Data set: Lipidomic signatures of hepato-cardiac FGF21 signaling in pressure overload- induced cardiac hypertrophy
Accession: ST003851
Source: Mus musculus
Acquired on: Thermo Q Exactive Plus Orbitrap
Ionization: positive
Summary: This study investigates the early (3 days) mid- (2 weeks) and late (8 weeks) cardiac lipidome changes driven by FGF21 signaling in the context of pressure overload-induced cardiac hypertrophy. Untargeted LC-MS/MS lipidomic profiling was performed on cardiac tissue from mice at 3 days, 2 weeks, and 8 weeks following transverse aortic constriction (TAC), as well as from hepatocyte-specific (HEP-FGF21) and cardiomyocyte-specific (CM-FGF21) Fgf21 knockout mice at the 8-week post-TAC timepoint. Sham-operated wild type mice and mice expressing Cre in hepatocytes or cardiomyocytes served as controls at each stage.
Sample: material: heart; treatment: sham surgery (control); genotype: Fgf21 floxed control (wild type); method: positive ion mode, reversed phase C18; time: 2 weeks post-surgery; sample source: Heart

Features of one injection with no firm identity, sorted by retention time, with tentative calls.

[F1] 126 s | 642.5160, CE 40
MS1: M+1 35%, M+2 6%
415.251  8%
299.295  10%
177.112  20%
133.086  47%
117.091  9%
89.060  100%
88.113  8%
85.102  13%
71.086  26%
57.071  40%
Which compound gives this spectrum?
Assigned ions: 133.086 C6H13O3+, 89.060 C4H9O2+, 57.071 C4H9+. [M+NH4]+ of C33H68O10; a weak lead is CCCCCCCCCCCCCCCOCCOCCOCCOCCOCCOCCOCCOCCOCCO or something close to it. Class: Organooxygen compounds.
Structure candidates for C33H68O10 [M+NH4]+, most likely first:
  CCCCCCCCCCCCCCCOCCOCCOCCOCCOCCOCCOCCOCCOCCO: 0.56
  none of these: 0.44

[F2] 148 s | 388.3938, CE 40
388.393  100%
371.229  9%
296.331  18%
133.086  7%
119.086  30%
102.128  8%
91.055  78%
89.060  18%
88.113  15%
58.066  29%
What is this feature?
Assigned ions: 119.086 C9H11+, 91.055 C7H7+, 58.066 C3H8N+. [M]+ of C27H50N; probably N-Benzyldimethylstearyl ammonium, CCCCCCCCCCCCCCCCCC[N+](C)(C)Cc1ccccc1 or a near isomer. Class: Benzene and substituted derivatives. The spectrum may be mixed.
Structure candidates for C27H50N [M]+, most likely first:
  N-Benzyldimethylstearyl ammonium, CCCCCCCCCCCCCCCCCC[N+](C)(C)Cc1ccccc1: 0.80
  hexadecyl-dimethyl-(1-phenylpropan-2-yl)azanium, CCCCCCCCCCCCCCCC[N+](C)(C)C(C)Cc1ccccc1: 0.12
  none of these: 0.08

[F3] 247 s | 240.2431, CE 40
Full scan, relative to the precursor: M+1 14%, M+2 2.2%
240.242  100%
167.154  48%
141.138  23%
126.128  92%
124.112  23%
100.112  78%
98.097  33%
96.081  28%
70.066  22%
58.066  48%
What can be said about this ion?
Candidate ion formulas, none certain: C14H30N3+ 0.57. If right, neutral C14H29N3, [M+H]+. Under C14H30N3+: fragments: 126.128 C8H16N+, 100.112 C6H14N+. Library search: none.

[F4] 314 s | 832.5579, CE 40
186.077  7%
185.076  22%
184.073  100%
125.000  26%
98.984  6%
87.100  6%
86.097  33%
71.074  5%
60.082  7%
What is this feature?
By mass alone: 86.097 C5H12N+, 60.082 C3H10N+. No formula scored well. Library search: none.

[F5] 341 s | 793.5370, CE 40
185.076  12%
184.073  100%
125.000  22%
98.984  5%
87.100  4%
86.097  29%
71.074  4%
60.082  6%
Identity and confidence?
By mass alone: 86.097 C5H12N+, 60.082 C3H10N+. No formula scored well. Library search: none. The spectrum may be mixed.

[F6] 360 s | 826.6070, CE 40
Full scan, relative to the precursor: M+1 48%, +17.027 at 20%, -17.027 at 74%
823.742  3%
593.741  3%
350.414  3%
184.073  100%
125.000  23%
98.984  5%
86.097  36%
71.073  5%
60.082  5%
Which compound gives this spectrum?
By mass alone: 86.097 C5H12N+, 60.082 C3H10N+. No formula scored well. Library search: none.

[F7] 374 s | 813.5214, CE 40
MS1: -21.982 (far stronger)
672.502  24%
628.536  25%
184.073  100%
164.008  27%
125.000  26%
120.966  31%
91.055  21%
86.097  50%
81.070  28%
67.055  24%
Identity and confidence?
Precursor loses C2H8NO4P to 672.502. Ion formula probably C45H76NNaO8P+. Class: Glycerophospholipids. The selected precursor is its M+1 isotope peak.

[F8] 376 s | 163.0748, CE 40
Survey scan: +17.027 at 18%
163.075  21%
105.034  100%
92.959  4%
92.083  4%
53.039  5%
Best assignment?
Fragments: 105.034 C7H5O+, 53.039 C4H5+. Ion C10H11O2+, likely [M+H]+ of C10H10O2; structure open.
Structure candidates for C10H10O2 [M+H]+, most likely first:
  Benzoylacetone, CC(=O)CC(=O)c1ccccc1: 0.36
  Allyl benzoate, C=CCOC(=O)c1ccccc1: 0.14
  3-methyl-2,4-benzodioxepine, CC1OC=c2ccccc2=CO1: 0.11
  none of these: 0.39

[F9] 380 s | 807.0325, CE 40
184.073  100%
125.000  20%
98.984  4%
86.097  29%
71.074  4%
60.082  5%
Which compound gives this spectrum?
By mass alone: 86.097 C5H12N+, 60.082 C3H10N+. No formula scored well. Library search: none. The spectrum may be mixed.

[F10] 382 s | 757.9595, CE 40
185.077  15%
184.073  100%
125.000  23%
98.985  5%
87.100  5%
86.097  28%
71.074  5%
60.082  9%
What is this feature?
By mass alone: 86.097 C5H12N+, 60.082 C3H10N+. No formula scored well. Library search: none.

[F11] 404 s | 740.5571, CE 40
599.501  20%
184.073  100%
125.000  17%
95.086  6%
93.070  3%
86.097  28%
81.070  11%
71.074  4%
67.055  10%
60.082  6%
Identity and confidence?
Fragments: 184.073 C5H15NO4P+, 125.000 C2H6O4P+, 95.086 C7H11+, 86.097 C5H12N+, 81.070 C6H9+, 67.055 C5H7+. Likely the lipid PC O-34:4 (C42H78NO7P, [M+H]+). The spectrum may be mixed.

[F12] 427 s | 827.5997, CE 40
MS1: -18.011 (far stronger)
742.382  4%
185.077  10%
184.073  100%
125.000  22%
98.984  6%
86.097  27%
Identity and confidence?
Likely the lipid PC 38:4;O (C46H84NO9P, [M+H]+). The selected precursor is its M+1 isotope peak.

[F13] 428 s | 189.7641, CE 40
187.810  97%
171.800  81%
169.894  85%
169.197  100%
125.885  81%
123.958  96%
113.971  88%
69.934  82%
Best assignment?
Likely inorganic or metal-containing ion.

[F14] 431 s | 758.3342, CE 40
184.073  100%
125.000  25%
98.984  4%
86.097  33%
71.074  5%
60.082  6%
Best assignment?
By mass alone: 86.097 C5H12N+, 60.082 C3H10N+. Candidate ion formulas, none certain: C32H57NO17P+ 0.23. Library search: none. The spectrum may be mixed.

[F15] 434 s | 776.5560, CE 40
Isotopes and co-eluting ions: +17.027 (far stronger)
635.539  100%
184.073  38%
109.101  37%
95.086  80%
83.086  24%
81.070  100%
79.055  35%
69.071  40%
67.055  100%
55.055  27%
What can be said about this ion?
Precursor loses C2H8NO4P to 635.539. Ion formula probably C45H79NO7P+. The call may need more than this one scan.

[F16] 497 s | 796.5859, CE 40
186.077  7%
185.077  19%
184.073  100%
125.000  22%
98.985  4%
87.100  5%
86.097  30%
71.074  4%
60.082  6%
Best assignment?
By mass alone: 86.097 C5H12N+, 60.082 C3H10N+. No formula scored well. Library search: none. The spectrum may be mixed.

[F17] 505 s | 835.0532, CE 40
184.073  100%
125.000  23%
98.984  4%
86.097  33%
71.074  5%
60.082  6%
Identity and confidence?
By mass alone: 86.097 C5H12N+, 60.082 C3H10N+. No formula scored well. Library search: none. The spectrum may be mixed.

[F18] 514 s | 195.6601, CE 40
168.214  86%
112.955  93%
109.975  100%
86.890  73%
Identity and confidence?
Likely inorganic or metal-containing ion. The spectrum may be mixed.

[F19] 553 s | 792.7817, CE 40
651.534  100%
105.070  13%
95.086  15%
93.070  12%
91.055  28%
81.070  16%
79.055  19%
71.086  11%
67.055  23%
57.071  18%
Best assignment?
By mass alone: 105.070 C8H9+, 95.086 C7H11+, 93.070 C7H9+, 91.055 C7H7+, 81.070 C6H9+, 79.055 C6H7+, 67.055 C5H7+, 57.071 C4H9+. No formula scored well. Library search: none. The spectrum may be mixed.

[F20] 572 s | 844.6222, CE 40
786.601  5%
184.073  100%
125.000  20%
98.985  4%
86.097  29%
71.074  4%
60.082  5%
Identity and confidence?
Ion formula probably C50H87NO7P+. This ion alone may not settle the call. The spectrum may be mixed.

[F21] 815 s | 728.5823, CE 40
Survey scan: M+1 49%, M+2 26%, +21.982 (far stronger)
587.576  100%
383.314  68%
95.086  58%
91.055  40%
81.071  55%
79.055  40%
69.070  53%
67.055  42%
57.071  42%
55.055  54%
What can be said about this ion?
Composition C45H78NO6+; not identified further. A better scan would help confirm this.

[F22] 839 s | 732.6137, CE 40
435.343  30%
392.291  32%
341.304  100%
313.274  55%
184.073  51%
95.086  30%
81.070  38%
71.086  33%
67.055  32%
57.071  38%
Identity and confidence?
By mass alone: 95.086 C7H11+, 81.070 C6H9+, 71.086 C5H11+, 67.055 C5H7+, 57.071 C4H9+. No formula scored well. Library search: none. The spectrum may be mixed.

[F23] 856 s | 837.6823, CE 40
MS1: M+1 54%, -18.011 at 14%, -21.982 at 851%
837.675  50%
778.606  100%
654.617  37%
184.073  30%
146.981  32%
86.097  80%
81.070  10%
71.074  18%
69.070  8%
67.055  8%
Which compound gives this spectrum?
Assigned ions: 86.097 C5H12N+, 81.070 C6H9+. Ion formula probably C47H95N2NaO6P+. Class: Sphingolipids.

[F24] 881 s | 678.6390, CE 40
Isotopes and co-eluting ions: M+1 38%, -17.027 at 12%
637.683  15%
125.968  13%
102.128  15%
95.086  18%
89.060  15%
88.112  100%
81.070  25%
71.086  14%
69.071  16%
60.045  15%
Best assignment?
Candidate ion formulas, none certain: C43H84NO4+ 0.89. Under C43H84NO4+: main product ions: 95.086 C7H11+, 81.070 C6H9+, 71.086 C5H11+, 69.071 C5H9+. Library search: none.

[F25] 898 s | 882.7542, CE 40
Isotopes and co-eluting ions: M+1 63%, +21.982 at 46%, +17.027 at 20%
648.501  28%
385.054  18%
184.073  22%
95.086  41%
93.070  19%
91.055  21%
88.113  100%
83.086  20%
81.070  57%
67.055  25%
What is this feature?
Main product ions: 95.086 C7H11+, 81.070 C6H9+, 67.055 C5H7+. Ion formula probably C56H100NO6+. Class: Glycerolipids.

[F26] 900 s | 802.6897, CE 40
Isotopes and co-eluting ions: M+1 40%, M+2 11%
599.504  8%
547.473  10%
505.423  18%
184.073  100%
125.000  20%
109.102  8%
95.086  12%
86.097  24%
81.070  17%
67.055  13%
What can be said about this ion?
By mass alone: 109.102 C8H13+, 95.086 C7H11+, 86.097 C5H12N+, 81.070 C6H9+, 67.055 C5H7+. No formula scored well. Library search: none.

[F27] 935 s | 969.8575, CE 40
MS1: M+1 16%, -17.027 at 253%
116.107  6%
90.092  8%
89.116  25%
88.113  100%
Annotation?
Ion formula probably C61H113N2O6+. This ion alone may not settle the call.

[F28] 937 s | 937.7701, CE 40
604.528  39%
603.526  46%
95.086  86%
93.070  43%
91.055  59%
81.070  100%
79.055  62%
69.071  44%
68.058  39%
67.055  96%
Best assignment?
By mass alone: 95.086 C7H11+, 93.070 C7H9+, 91.055 C7H7+, 81.070 C6H9+, 79.055 C6H7+, 69.071 C5H9+, 67.055 C5H7+. No formula scored well. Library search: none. The spectrum may be mixed.

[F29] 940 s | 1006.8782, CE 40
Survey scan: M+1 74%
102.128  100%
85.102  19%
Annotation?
Ion formula probably C65H116NO6+.

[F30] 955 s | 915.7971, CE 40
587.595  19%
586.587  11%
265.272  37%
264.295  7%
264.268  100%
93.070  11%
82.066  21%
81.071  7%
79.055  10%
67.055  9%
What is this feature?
By mass alone: 93.070 C7H9+, 82.066 C5H8N+, 81.071 C6H9+, 79.055 C6H7+, 67.055 C5H7+. No formula scored well. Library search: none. The spectrum may be mixed.
